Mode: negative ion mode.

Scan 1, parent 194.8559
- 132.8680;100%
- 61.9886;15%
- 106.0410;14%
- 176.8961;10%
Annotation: Reads as inorganic or metal-containing ion. Retention time: 3.3 min. Energy setting: 77.

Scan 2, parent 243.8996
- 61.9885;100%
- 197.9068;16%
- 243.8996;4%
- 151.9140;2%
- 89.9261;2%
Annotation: Reads as inorganic or metal-containing ion. This scan alone may not settle the call. Retention time: 3.2 min. Energy setting: 77.

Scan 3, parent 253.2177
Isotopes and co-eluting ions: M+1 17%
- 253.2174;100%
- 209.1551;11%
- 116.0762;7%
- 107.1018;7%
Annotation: Composition C16H29O2-; not identified further. Possibly formed in the source. Retention time: 3.3 min. Energy setting: 77.

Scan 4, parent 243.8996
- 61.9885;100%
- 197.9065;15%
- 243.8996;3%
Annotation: Reads as inorganic or metal-containing ion. This scan alone may not settle the call. Retention time: 3.3 min. Energy setting: 77.

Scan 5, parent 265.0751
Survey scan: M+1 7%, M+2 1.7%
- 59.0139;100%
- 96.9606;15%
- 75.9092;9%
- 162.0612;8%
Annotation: Ion formula probably C10H17O6S-. Retention time: 3.2 min. Energy setting: 77.
Peak assignments: 59.0139 C2H3O2-; 96.9606 HO4S-

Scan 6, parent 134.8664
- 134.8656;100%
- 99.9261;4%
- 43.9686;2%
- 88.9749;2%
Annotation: Reads as inorganic or metal-containing ion. This scan alone may not settle the call. The spectrum may be mixed. Retention time: 3.3 min. Energy setting: 77.

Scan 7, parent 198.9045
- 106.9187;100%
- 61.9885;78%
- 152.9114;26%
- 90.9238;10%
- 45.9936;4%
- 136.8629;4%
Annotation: Reads as inorganic or metal-containing ion. Retention time: 3.2 min. Energy setting: 77.

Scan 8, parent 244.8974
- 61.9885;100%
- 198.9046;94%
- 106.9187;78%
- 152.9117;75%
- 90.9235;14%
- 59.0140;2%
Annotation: Reads as inorganic or metal-containing ion. Retention time: 3.2 min. Energy setting: 77.

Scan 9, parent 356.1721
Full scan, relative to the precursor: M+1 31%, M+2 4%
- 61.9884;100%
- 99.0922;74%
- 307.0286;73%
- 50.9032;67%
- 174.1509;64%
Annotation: Ion formula probably C17H26NO7-. This scan alone may not settle the call. Some main peaks are unassigned, so the spectrum may be mixed. Retention time: 3.4 min. Energy setting: 77.

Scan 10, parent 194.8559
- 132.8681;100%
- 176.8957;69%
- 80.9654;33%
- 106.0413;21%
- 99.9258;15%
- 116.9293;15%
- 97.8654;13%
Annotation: Reads as inorganic or metal-containing ion. The spectrum may be mixed. Retention time: 3.3 min. Energy setting: 77.

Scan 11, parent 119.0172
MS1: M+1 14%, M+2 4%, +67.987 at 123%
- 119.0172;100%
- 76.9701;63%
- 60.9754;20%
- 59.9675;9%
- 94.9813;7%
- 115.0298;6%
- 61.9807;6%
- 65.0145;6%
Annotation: Ion formula probably C4H7O2S-. Retention time: 3.3 min. Energy setting: 77.
Peak assignments: 60.9754 CHOS- loss of C3H6O; 76.9701 CHO2S- loss of C3H6; 119.0172 C4H7O2S- (precursor)

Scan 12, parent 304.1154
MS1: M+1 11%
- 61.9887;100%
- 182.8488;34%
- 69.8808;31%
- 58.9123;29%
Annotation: Ion formula probably C11H18N3O7-. Retention time: 3.3 min. Energy setting: 77.

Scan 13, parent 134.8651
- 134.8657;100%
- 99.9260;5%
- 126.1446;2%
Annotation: Reads as inorganic or metal-containing ion. This scan alone may not settle the call. The spectrum may be mixed. Retention time: 3.3 min. Energy setting: 77.

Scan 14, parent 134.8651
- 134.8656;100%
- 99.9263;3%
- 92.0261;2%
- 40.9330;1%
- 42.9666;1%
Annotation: Reads as inorganic or metal-containing ion. The spectrum may be mixed. Retention time: 3.3 min. Energy setting: 77.

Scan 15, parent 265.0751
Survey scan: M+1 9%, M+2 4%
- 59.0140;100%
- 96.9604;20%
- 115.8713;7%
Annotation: Ion formula probably C10H17O6S-. Retention time: 3.3 min. Energy setting: 77.
Peak assignments: 59.0140 C2H3O2-; 96.9604 HO4S-

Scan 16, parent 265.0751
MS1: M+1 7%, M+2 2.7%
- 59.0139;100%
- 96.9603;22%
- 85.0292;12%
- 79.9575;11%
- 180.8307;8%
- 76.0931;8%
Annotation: Ion formula probably C10H17O6S-. This scan alone may not settle the call. Retention time: 3.3 min. Energy setting: 77.
Peak assignments: 59.0139 C2H3O2-; 85.0292 C4H5O2-; 96.9603 HO4S-

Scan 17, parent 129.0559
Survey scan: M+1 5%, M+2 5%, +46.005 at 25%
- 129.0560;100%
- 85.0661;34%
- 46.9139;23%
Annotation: Composition C6H9O3-; not identified further. This scan alone may not settle the call. Retention time: 3.3 min. Energy setting: 77.
Peak assignments: 85.0661 C5H9O- loss of CO2; 129.0560 C6H9O3- (precursor)
Ranked candidates for C6H10O3 [M-H]-: 2-(hydroxymethyl)pentanedial, O=CCCC(C=O)CO 25%; 2-(2-hydroxyethyl)butanedial, O=CCC(C=O)CCO 5%; not listed 70%

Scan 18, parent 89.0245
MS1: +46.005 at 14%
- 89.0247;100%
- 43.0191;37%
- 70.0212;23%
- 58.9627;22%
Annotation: Composition C3H5O3-; not identified further. Retention time: 3.3 min. Energy setting: 77.

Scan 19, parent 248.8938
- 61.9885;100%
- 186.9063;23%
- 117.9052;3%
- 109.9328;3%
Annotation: Reads as inorganic or metal-containing ion. This scan alone may not settle the call. Retention time: 3.3 min. Energy setting: 77.

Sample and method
Source: Escherichia coli
Acquired on: Thermo Orbitrap Exploris 240
Sample: material: bacterial cell pellet; treatment: untreated growth control; strain: clinical isolate; time: 0 h
Study: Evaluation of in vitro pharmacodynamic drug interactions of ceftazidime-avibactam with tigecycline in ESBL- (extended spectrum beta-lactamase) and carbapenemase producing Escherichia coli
